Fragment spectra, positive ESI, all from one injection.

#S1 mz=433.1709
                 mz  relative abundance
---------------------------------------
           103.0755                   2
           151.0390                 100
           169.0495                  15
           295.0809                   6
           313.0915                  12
Best ion formula, uncertain: C19H29O11+. Another ion of the same compound would help confirm this. It comes off at 3.8 min.
Peak formulas, by exact mass: m/z 313.0915 C14H17O8+ (C5H12O3 lost); m/z 169.0495 C8H9O4+; m/z 151.0390 C8H7O3+

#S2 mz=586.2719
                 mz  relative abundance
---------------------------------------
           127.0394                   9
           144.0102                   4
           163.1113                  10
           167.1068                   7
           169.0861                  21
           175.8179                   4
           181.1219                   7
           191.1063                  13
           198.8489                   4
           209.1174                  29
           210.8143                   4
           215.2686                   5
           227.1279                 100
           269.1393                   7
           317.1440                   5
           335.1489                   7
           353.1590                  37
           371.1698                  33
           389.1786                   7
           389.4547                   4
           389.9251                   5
Ion C24H44NO15+, likely [M+NH4]+ of C24H40O15; structure open. It comes off at 4.2 min.
Peak formulas, by exact mass: m/z 317.1440 C11H25O10+; m/z 269.1393 C14H21O5+; m/z 227.1279 C12H19O4+; m/z 209.1174 C12H17O3+; m/z 191.1063 C12H15O2+; m/z 181.1219 C11H17O2+; m/z 169.0861 C9H13O3+; m/z 167.1068 C10H15O2+; m/z 163.1113 C11H15O+; m/z 127.0394 C6H7O3+

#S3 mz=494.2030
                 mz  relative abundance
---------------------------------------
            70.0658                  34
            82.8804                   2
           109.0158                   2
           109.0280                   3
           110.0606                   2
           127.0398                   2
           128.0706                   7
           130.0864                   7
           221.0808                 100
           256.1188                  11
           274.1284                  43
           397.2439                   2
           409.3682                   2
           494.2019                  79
Best ion formula, uncertain: C24H32NO10+. A better scan would help confirm this. It comes off at 4.5 min.
Structure candidates for C24H31NO10 [M+H]+, most likely first: 12% O=C(O)CC1CCC(=O)C1CC=CCCOC1OC(COC(=O)c2cccnc2)C(O)C(O)C1O (in silico); 88% not listed
Peak formulas, by exact mass: m/z 494.2019 C24H32NO10+ (precursor); m/z 274.1284 C12H20NO6+; m/z 256.1188 C12H18NO5+; m/z 221.0808 C12H13O4+; m/z 130.0864 C6H12NO2+; m/z 128.0706 C6H10NO2+; m/z 70.0658 C4H8N+

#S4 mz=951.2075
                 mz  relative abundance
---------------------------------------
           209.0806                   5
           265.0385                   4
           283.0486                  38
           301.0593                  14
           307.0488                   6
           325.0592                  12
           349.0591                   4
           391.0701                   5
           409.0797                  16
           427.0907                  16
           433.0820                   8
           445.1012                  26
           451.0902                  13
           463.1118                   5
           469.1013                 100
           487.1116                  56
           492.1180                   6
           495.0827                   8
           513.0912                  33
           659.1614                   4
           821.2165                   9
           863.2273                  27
Best ion formula, uncertain: C50H40NaO18+. Another ion of the same compound would help confirm this. It comes off at 5.2 min.
Peak formulas, by exact mass: m/z 209.0806 C11H13O4+

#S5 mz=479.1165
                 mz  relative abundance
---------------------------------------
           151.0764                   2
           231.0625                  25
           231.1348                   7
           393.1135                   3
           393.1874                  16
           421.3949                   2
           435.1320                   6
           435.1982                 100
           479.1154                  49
Best ion formula, uncertain: C20H24NaO12+. It comes off at 5.3 min.

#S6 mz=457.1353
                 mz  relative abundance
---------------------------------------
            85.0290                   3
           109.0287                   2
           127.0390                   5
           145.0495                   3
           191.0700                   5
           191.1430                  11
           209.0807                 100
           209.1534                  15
Best ion formula, uncertain: C20H25O12+. It comes off at 5.3 min.
Peak formulas, by exact mass: m/z 209.1534 C13H21O2+; m/z 209.0807 C11H13O4+; m/z 191.1430 C13H19O+; m/z 191.0700 C11H11O3+; m/z 127.0390 C6H7O3+

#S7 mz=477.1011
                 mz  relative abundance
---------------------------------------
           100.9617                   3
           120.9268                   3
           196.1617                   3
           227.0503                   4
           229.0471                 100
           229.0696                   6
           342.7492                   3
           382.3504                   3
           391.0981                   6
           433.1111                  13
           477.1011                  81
Best ion formula, uncertain: C20H22NaO12+. It comes off at 5.4 min.
Peak formulas, by exact mass: m/z 477.1011 C20H22NaO12+ (precursor); m/z 433.1111 C19H22NaO10+ (CO2 lost); m/z 229.0696 C8H14NaO6+; m/z 229.0471 C11H10NaO4+

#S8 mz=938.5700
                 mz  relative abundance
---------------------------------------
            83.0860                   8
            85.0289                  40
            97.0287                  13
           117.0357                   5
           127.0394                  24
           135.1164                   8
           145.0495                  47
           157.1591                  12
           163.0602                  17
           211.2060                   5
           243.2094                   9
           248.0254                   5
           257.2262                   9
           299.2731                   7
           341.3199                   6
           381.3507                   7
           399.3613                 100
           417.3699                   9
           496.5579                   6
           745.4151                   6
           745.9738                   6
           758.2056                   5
By mass alone: 157.1591 C10H21O+, 135.1164 C10H15+, 127.0394 C6H7O3+, 97.0287 C5H5O2+, 85.0289 C4H5O2+, 83.0860 C6H11+. It comes off at 5.6 min.

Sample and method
Source: Haworthia cooperi
MS platform: Orbitrap Fusion
Setting: botanical garden, adult live plants
Material: leaf
Study: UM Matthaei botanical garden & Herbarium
Tags: Plant peptides
